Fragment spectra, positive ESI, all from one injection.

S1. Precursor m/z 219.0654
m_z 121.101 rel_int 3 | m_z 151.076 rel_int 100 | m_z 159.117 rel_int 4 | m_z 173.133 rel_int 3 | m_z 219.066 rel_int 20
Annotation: Tentative composition C12H11O4+. (p = 0.77). Eluted at 9.0 min.

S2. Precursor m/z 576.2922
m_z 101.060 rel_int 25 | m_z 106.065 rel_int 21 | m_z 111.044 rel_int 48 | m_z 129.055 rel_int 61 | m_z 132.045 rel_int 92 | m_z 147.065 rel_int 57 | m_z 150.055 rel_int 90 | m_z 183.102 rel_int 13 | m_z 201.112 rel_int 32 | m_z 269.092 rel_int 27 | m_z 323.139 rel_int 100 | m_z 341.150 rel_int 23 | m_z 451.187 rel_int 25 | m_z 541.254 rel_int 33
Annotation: Likely formula C29H38N2O9 ([M+NH4]+, ion C29H42N3O9+). (p = 0.90). Eluted at 9.1 min.
Peaks: 541.254 C29H37N2O8+ (loss of H2O + NH3); 341.150 C19H21N2O4+; 323.139 C19H19N2O3+; 269.092 C15H13N2O3+; 201.112 C10H17O4+; 183.102 C10H15O3+; 150.055 C8H8NO2+; 147.065 C6H11O4+; 132.045 C8H6NO+; 129.055 C6H9O3+; 111.044 C6H7O2+; 106.065 C7H8N+; 101.060 C5H9O2+

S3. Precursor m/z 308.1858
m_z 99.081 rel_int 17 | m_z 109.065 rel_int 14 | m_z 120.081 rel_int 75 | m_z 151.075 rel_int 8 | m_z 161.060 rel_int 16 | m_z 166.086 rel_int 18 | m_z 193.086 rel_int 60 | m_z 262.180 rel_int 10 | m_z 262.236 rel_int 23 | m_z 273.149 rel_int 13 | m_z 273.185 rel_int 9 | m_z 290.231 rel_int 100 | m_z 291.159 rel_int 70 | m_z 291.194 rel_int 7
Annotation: Ion formula C17H26NO4+; adduct and structure open. (p = 0.99). Eluted at 9.1 min.
Peaks: 291.159 C17H23O4+ (loss of NH3); 273.149 C17H21O3+ (loss of H2O + NH3); 262.180 C16H24NO2+ (loss of CH2O2); 193.086 C11H13O3+; 166.086 C9H12NO2+; 161.060 C10H9O2+; 151.075 C9H11O2+; 109.065 C7H9O+; 99.081 C6H11O+

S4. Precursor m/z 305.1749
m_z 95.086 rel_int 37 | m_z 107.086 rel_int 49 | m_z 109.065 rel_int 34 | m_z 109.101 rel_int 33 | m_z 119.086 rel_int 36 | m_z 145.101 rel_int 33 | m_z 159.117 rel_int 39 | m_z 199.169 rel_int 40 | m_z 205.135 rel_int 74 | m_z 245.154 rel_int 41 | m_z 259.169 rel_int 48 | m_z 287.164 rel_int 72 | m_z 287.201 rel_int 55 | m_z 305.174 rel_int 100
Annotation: Ion formula C18H25O4+; adduct and structure open. (p = 1.00). Eluted at 9.1 min.
Peaks: 305.174 C18H25O4+ (precursor); 287.164 C18H23O3+ (loss of H2O); 259.169 C17H23O2+ (loss of CH2O2); 245.154 C16H21O2+ (loss of C2H4O2); 159.117 C12H15+; 145.101 C11H13+; 119.086 C9H11+; 109.101 C8H13+; 109.065 C7H9O+; 107.086 C8H11+; 95.086 C7H11+

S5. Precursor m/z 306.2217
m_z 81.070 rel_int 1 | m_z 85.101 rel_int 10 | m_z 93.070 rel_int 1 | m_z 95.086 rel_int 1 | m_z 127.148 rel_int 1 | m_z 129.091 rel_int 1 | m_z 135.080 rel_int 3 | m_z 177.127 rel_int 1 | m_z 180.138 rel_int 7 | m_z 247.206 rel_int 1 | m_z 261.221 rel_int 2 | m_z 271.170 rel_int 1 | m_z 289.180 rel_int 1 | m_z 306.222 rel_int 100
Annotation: Fragments with one fitting formula: 129.091 C7H13O2+, 127.148 C9H19+, 95.086 C7H11+, 93.070 C7H9+, 85.101 C6H13+, 81.070 C6H9+. No confident formula. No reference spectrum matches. Eluted at 9.1 min.

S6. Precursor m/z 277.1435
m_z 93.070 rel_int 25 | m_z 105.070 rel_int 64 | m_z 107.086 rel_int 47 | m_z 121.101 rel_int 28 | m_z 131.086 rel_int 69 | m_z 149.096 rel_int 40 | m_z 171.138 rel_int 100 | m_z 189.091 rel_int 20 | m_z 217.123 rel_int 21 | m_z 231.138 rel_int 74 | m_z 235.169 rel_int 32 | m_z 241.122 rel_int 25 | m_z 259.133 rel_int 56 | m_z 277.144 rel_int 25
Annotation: Ion formula C16H21O4+; adduct and structure open. (p = 1.00). Eluted at 9.2 min.
Peaks: 277.144 C16H21O4+ (precursor); 259.133 C16H19O3+ (loss of H2O); 241.122 C16H17O2+ (loss of 2 H2O); 231.138 C15H19O2+ (loss of CH2O2); 217.123 C14H17O2+ (loss of C2H4O2); 189.091 C12H13O2+ (loss of C4H8O2); 149.096 C10H13O+; 131.086 C10H11+; 121.101 C9H13+; 107.086 C8H11+; 105.070 C8H9+; 93.070 C7H9+

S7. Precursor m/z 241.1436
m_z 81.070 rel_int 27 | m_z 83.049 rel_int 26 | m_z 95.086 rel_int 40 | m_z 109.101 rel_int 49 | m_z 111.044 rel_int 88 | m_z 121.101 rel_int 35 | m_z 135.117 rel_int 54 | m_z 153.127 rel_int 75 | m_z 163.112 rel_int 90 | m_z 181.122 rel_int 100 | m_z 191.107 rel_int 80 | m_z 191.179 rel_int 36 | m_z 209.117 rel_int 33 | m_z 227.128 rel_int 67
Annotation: Likely formula C13H20O4 ([M+H]+, ion C13H21O4+). (p = 0.71). Eluted at 9.3 min.
Candidates for C13H20O4 [M+H]+, with the chance of each: methyl 7-(3-hydroxy-5-oxocyclopenten-1-yl)heptanoate, COC(=O)CCCCCCC1=CC(O)CC1=O, p=9%; methyl 7-(2,5-dioxocyclopentyl)heptanoate, COC(=O)CCCCCCC1C(=O)CCC1=O, p=9%; methyl 7-(2-methyl-5-oxo-2H-furan-4-yl)heptanoate, COC(=O)CCCCCCC1=CC(C)OC1=O, p=4%; methyl 7-(4-hydroxy-5-oxocyclopenten-1-yl)heptanoate, COC(=O)CCCCCCC1=CCC(O)C1=O, p=4%; not listed, p=74%
Peaks: 227.128 C12H19O4+ (loss of CH2); 209.117 C12H17O3+ (loss of CH4O); 191.107 C12H15O2+ (loss of CH6O2); 181.122 C11H17O2+ (loss of C2H4O2); 163.112 C11H15O+ (loss of C2H6O3); 153.127 C10H17O+ (loss of C3H4O3); 135.117 C10H15+; 121.101 C9H13+; 111.044 C6H7O2+; 109.101 C8H13+; 95.086 C7H11+; 83.049 C5H7O+; 81.070 C6H9+

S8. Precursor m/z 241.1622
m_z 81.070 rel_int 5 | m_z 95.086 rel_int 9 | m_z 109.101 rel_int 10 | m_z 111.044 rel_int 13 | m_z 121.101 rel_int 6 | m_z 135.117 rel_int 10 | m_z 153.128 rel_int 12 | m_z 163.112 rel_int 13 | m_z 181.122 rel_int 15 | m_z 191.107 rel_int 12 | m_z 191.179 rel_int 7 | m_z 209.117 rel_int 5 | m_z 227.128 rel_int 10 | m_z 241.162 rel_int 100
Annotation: Likely formula C14H24OS ([M+H]+, ion C14H25OS+). This scan alone may not settle the call. (p = 0.82). Eluted at 9.3 min.
Peaks: 241.162 C14H25OS+ (precursor); 191.179 C14H23+ (loss of H2OS); 163.112 C11H15O+ (loss of C3H10S); 153.128 C10H17O+ (loss of C4H8S); 135.117 C10H15+; 121.101 C9H13+; 109.101 C8H13+; 95.086 C7H11+; 81.070 C6H9+

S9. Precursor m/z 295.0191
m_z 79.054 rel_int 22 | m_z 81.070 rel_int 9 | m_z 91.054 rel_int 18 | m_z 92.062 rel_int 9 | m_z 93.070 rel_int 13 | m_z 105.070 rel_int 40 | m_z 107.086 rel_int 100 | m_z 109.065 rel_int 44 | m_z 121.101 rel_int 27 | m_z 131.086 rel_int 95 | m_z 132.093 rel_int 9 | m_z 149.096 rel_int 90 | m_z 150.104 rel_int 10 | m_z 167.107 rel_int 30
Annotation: Fragments with one fitting formula: 93.070 C7H9+, 91.054 C7H7+, 81.070 C6H9+, 79.054 C6H7+. Often a marker: 91.054 (benzyl or tropylium); isomers are possible. No confident formula. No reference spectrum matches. Eluted at 9.3 min.

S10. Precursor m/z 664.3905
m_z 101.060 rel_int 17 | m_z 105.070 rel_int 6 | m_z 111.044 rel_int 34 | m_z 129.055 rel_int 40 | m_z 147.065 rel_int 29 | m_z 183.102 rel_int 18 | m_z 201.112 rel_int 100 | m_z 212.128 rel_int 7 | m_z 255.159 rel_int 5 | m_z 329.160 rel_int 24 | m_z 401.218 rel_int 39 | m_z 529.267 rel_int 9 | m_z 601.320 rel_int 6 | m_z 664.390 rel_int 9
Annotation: Likely formula C32H54O13 ([M+NH4]+, ion C32H58NO13+). (p = 0.89). Eluted at 9.4 min.
Peaks: 664.390 C32H58NO13+ (precursor); 401.218 C20H33O8+; 329.160 C16H25O7+; 255.159 C14H23O4+; 212.128 C11H18NO3+; 201.112 C10H17O4+; 183.102 C10H15O3+; 147.065 C6H11O4+; 129.055 C6H9O3+; 111.044 C6H7O2+; 105.070 C8H9+; 101.060 C5H9O2+

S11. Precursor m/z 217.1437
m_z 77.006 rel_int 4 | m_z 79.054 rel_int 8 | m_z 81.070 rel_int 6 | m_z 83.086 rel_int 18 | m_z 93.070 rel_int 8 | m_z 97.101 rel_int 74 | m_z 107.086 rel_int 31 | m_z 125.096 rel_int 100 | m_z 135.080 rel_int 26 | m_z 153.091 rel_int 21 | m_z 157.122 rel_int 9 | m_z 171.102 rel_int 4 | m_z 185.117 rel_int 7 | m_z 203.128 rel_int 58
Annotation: [M+H]+ of C11H20O4, probably Dimethyl azelate, COC(=O)CCCCCCCC(=O)OC. Class: Fatty Acyls. (p = 0.71). Eluted at 9.4 min.
Candidates for C11H20O4 [M+H]+, with the chance of each: Dimethyl azelate, COC(=O)CCCCCCCC(=O)OC, p=71%; 10-Methoxy-10-oxodecanoic acid, COC(=O)CCCCCCCCC(=O)O, p=4%; not listed, p=25%
Peaks: 203.128 C10H19O4+ (loss of CH2); 185.117 C10H17O3+ (loss of CH4O); 171.102 C9H15O3+ (loss of C2H6O); 157.122 C9H17O2+ (piece *CCCCCCCC(=O)OC); 153.091 C9H13O2+ (loss of C2H8O2); 135.080 C9H11O+ (loss of C2H10O3); 125.096 C8H13O+ (loss of C3H8O3); 107.086 C8H11+; 97.101 C7H13+; 93.070 C7H9+; 83.086 C6H11+; 81.070 C6H9+; 79.054 C6H7+

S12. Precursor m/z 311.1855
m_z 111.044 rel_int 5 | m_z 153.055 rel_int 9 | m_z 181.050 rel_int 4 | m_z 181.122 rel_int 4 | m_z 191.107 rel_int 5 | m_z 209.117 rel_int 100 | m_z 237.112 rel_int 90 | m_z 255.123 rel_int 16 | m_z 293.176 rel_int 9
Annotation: Likely formula C17H26O5 ([M+H]+, ion C17H27O5+). (p = 0.83). Eluted at 9.4 min.
Peaks: 293.176 C17H25O4+ (loss of H2O); 255.123 C13H19O5+ (loss of C4H8); 237.112 C13H17O4+ (loss of C4H10O); 209.117 C12H17O3+; 191.107 C12H15O2+; 181.050 C9H9O4+; 153.055 C8H9O3+; 111.044 C6H7O2+

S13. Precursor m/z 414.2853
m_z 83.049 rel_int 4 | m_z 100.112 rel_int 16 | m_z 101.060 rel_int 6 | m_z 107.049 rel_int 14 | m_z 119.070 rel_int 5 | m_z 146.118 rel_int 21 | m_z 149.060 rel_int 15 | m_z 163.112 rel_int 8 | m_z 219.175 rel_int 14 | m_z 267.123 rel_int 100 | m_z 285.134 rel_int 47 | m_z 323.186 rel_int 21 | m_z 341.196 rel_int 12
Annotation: Ion formula C22H40NO6+; adduct and structure open. (p = 0.99). Eluted at 9.5 min.
Peaks: 341.196 C18H29O6+ (loss of C4H11N); 285.134 C14H21O6+; 219.175 C15H23O+; 163.112 C11H15O+; 149.060 C9H9O2+; 119.070 C5H11O3+; 107.049 C7H7O+; 101.060 C5H9O2+; 83.049 C5H7O+

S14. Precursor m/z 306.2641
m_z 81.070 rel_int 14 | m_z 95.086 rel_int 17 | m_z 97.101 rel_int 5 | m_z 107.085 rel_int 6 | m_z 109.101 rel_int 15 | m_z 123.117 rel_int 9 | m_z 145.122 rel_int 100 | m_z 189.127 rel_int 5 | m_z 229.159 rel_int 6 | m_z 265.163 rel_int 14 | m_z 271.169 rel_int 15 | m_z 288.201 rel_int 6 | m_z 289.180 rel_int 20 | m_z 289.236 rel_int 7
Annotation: Tentative composition C16H36NO4+. (p = 0.67). Eluted at 9.5 min.
Peaks: 145.122 C8H17O2+; 123.117 C9H15+; 109.101 C8H13+; 107.085 C8H11+; 97.101 C7H13+; 95.086 C7H11+; 81.070 C6H9+

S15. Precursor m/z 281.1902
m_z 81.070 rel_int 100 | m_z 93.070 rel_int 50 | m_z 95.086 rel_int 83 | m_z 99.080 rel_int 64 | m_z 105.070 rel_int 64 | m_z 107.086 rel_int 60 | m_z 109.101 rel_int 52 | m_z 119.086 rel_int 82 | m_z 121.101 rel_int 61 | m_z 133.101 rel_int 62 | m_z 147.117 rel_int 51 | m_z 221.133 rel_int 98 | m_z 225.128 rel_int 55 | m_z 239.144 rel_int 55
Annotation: Tentative composition C20H25O+. (p = 0.80). Eluted at 9.5 min.
Peaks: 239.144 C17H19O+ (loss of C3H6); 225.128 C16H17O+ (loss of C4H8); 221.133 C17H17+ (loss of C3H8O); 147.117 C11H15+; 133.101 C10H13+; 121.101 C9H13+; 119.086 C9H11+; 109.101 C8H13+; 107.086 C8H11+; 105.070 C8H9+; 99.080 C6H11O+; 95.086 C7H11+; 93.070 C7H9+; 81.070 C6H9+

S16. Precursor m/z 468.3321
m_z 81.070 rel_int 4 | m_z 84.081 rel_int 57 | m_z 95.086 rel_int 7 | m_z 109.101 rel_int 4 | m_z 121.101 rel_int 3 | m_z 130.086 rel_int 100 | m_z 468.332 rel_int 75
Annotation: Tentative composition C26H46NO6+. (p = 0.53). Eluted at 9.6 min.
Peaks: 468.332 C26H46NO6+ (precursor); 130.086 C6H12NO2+; 95.086 C7H11+; 84.081 C5H10N+; 81.070 C6H9+

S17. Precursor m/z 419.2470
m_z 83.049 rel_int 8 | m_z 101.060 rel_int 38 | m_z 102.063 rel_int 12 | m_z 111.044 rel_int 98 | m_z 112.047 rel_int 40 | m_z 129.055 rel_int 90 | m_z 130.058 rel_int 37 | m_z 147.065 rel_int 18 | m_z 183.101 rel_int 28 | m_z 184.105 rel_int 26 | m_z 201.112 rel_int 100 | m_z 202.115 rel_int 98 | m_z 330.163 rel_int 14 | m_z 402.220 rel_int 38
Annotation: Likely formula C20H32O8 ([M+NH4]+, ion C20H36NO8+). What was isolated is the M+1 isotope of that ion. (p = 0.91). Eluted at 9.6 min.

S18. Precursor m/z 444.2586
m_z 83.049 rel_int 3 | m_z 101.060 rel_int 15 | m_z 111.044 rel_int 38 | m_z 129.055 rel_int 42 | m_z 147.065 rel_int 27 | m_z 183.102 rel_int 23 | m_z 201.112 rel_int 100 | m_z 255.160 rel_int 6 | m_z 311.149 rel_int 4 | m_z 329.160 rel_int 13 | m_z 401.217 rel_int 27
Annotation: Tentative composition C20H39NNaO8+. This ion alone may not settle the call. (p = 0.74). Eluted at 9.6 min.
Peaks: 255.160 C14H23O4+; 201.112 C10H17O4+; 183.102 C10H15O3+; 147.065 C6H11O4+; 129.055 C6H9O3+; 111.044 C6H7O2+; 101.060 C5H9O2+

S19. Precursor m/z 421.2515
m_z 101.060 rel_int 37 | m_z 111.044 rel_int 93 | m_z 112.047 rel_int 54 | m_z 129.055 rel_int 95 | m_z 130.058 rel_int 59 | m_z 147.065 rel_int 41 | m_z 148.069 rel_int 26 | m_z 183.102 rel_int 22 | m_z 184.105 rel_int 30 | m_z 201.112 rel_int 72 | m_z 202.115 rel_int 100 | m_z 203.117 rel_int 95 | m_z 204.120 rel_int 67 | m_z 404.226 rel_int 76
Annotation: Reads as magnesium adduct ion (MgC18H39NO8+). (p = 0.69). Eluted at 9.6 min.

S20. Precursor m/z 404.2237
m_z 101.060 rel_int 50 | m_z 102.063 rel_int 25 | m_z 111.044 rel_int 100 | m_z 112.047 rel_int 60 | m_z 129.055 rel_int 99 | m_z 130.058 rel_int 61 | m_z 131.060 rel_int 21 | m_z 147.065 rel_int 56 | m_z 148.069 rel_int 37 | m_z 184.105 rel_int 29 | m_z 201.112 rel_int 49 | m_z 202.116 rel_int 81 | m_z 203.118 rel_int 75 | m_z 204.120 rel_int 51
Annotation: Fragments with one fitting formula: 147.065 C6H11O4+, 129.055 C6H9O3+, 111.044 C6H7O2+, 101.060 C5H9O2+. No confident formula. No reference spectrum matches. Eluted at 9.6 min.

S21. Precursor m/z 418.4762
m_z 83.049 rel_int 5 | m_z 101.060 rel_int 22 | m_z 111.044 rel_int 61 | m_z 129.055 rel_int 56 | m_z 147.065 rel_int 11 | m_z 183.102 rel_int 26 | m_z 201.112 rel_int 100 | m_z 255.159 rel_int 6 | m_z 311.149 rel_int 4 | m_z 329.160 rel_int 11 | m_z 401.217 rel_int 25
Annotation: Fragments with one fitting formula: 147.065 C6H11O4+, 129.055 C6H9O3+, 111.044 C6H7O2+, 101.060 C5H9O2+. No confident formula. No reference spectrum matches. Eluted at 9.6 min.

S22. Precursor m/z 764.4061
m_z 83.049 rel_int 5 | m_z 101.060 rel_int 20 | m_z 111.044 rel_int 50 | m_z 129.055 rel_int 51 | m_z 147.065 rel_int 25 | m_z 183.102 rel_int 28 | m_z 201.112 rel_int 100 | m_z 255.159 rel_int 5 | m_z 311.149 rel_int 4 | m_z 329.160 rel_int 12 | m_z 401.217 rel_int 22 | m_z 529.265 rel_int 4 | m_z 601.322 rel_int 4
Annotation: Likely formula C36H58O16 ([M+NH4]+, ion C36H62NO16+). (p = 0.83). Eluted at 9.8 min.
Candidates for C36H58O16 [M+NH4]+, with the chance of each: O=C(O)CCCCC(=O)OCCCCOC(=O)CCCCC(=O)OCCCCOC(=O)CCCCC(=O)OCCCCOC(=O)CCCCC(=O)O (in silico), p=16%; not listed, p=84%
Peaks: 601.322 C30H49O12+; 529.265 C26H41O11+; 401.217 C20H33O8+; 329.160 C16H25O7+; 311.149 C16H23O6+; 255.159 C14H23O4+; 201.112 C10H17O4+; 183.102 C10H15O3+; 147.065 C6H11O4+; 129.055 C6H9O3+; 111.044 C6H7O2+; 101.060 C5H9O2+; 83.049 C5H7O+

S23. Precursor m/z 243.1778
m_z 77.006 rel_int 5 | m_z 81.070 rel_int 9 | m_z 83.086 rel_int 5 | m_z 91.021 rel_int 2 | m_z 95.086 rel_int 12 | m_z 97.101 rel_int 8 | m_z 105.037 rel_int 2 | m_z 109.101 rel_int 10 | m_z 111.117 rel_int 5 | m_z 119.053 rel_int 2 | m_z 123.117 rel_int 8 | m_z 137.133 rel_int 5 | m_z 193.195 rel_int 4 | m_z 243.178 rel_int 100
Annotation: Likely formula C14H26OS ([M+H]+, ion C14H27OS+). (p = 0.79). Eluted at 9.8 min.
Peaks: 243.178 C14H27OS+ (precursor); 193.195 C14H25+ (loss of H2OS); 137.133 C10H17+; 123.117 C9H15+; 119.053 C5H11OS+; 111.117 C8H15+; 109.101 C8H13+; 105.037 C4H9OS+; 97.101 C7H13+; 95.086 C7H11+; 91.021 C3H7OS+; 83.086 C6H11+; 81.070 C6H9+; 77.006 C2H5OS+

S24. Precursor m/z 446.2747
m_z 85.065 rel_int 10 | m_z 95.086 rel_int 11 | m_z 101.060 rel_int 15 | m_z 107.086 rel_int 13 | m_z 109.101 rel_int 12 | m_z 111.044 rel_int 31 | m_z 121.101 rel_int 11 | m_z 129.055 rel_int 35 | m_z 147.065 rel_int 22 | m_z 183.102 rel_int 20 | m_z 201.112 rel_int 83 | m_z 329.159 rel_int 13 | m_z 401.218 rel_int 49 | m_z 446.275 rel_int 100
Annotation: Likely formula C22H36O8 ([M+NH4]+, ion C22H40NO8+). (p = 0.90). Eluted at 9.9 min.
Peaks: 446.275 C22H40NO8+ (precursor); 401.218 C20H33O8+ (loss of C2H7N); 329.159 C16H25O7+; 201.112 C10H17O4+; 183.102 C10H15O3+; 147.065 C6H11O4+; 129.055 C6H9O3+; 121.101 C9H13+; 111.044 C6H7O2+; 109.101 C8H13+; 107.086 C8H11+; 101.060 C5H9O2+; 95.086 C7H11+; 85.065 C5H9O+

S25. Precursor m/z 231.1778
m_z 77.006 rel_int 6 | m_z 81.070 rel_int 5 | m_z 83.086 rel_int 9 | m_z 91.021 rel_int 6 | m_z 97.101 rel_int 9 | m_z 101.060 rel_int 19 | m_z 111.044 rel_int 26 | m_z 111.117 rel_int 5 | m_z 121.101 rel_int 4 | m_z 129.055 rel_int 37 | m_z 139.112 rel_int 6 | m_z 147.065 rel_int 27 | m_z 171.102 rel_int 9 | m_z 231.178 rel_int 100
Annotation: Ion formula C13H27OS+; adduct and structure open. This scan alone may not settle the call. Some main peaks are unassigned, so the spectrum may be mixed. Eluted at 9.9 min.

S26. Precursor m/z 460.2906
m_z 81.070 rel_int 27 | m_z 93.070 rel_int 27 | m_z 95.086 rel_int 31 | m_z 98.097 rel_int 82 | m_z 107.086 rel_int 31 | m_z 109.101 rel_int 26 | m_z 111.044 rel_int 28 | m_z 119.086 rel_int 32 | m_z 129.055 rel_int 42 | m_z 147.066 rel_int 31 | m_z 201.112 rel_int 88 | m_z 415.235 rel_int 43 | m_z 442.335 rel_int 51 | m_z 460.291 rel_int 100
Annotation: Tentative composition C23H42NO8+. This scan alone may not settle the call. (p = 0.87). Eluted at 9.9 min.
Peaks: 460.291 C23H42NO8+ (precursor); 201.112 C10H17O4+; 147.066 C6H11O4+; 129.055 C6H9O3+; 119.086 C9H11+; 111.044 C6H7O2+; 109.101 C8H13+; 107.086 C8H11+; 95.086 C7H11+; 93.070 C7H9+; 81.070 C6H9+

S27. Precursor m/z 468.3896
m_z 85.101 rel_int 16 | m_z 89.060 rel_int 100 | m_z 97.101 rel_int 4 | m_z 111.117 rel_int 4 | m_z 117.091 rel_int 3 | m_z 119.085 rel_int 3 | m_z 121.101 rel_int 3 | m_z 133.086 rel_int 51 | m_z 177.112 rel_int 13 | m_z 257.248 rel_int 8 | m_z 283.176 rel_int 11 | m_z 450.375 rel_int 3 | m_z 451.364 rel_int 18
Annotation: Likely formula C24H50O7 ([M+NH4]+, ion C24H54NO7+). Class: Organooxygen compounds. (p = 0.80). Eluted at 10.0 min.
Candidates for C24H50O7 [M+NH4]+, with the chance of each: Hexaethylene glycol monododecyl ether, CCCCCCCCCCCCOCCOCCOCCOCCOCCOCCO, p=38%; CCCCCCCCCCC(C)OCCOCCOCCOCCOCCOCCO (in silico), p=5%; not listed, p=57%
Peaks: 451.364 C24H51O7+ (loss of NH3); 283.176 C12H27O7+; 257.248 C16H33O2+; 97.101 C7H13+; 85.101 C6H13+

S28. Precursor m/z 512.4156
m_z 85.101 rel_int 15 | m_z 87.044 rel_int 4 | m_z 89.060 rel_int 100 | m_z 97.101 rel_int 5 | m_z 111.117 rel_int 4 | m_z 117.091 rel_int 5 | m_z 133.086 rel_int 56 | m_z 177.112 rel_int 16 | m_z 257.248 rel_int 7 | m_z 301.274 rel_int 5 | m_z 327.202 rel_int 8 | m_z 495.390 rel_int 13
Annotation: Likely Dodecylheptaglycol, CCCCCCCCCCCCOCCOCCOCCOCCOCCOCCOCCO or a close isomer (C26H54O8, [M+NH4]+). Class: Organooxygen compounds. (p = 0.70). Eluted at 10.0 min.
Candidates for C26H54O8 [M+NH4]+, with the chance of each: Dodecylheptaglycol, CCCCCCCCCCCCOCCOCCOCCOCCOCCOCCOCCO, p=70%; not listed, p=30%
Peaks: 495.390 C26H55O8+ (loss of NH3); 327.202 C14H31O8+; 257.248 C16H33O2+; 177.112 C8H17O4+; 133.086 C6H13O3+; 117.091 C6H13O2+; 97.101 C7H13+; 89.060 C4H9O2+; 85.101 C6H13+

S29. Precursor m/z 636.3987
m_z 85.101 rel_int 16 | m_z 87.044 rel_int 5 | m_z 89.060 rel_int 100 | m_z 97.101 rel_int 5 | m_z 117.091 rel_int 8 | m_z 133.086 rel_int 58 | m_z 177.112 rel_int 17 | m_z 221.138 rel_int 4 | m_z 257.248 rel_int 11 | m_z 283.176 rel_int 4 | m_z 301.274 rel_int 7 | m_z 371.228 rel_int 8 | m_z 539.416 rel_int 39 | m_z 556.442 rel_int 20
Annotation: Likely CCCCCCCCCCCCOCCOCCOCCOCCOCCOCCOCCOCCOS(=O)(=O)O or a close isomer (C28H58O12S, [M+NH4]+). Class: Organic sulfuric acids and derivatives. (p = 0.72). Eluted at 10.1 min.
Candidates for C28H58O12S [M+NH4]+, with the chance of each: CCCCCCCCCCCCOCCOCCOCCOCCOCCOCCOCCOCCOS(=O)(=O)O, p=72%; not listed, p=28%
Peaks: 539.416 C28H59O9+ (loss of H3NO3S); 371.228 C16H35O9+; 301.274 C18H37O3+; 257.248 C16H33O2+; 177.112 C8H17O4+; 133.086 C6H13O3+; 117.091 C6H13O2+; 97.101 C7H13+; 89.060 C4H9O2+; 87.044 C4H7O2+; 85.101 C6H13+

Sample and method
Source given for the study: environmental samples
Acquired on: Q Exactive
Study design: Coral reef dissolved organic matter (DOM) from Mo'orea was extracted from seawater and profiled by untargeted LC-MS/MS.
Method: Q Exactive LC-MS/MS, PPL extract
Material: seawater DOM (PPL extract)
Setting: coral reef, Mo'orea
Study: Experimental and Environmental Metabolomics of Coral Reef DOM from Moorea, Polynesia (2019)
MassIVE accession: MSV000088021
